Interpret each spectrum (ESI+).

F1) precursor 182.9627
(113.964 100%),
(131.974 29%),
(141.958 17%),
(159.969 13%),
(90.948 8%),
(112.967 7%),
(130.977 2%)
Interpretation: Reads as inorganic or metal-containing ion. Eluted at 0.5 min.

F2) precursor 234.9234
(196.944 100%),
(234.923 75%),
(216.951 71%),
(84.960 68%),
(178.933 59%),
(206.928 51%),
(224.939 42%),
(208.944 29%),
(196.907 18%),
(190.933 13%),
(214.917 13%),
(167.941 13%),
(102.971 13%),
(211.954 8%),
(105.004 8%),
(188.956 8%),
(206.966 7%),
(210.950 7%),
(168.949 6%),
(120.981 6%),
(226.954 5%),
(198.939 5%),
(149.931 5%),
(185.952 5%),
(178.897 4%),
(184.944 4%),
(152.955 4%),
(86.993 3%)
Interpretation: Reads as inorganic or metal-containing ion. Eluted at 0.5 min.

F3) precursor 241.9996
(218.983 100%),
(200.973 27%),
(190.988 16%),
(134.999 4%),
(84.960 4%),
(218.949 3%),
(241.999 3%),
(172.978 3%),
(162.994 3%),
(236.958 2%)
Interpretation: Reads as inorganic or metal-containing ion. Eluted at 0.5 min.

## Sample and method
Source given for the study: environmental samples
Acquired on: Q Exactive
Sample: setting: nearshore; method: C18 reverse phase, Q Exactive; extract: solid phase extraction (PPL), methanol elution; material: seawater dissolved organic matter; depth (m): 14
Title: DOM samples from Aruba 2019
Tags: dissolved organic matter
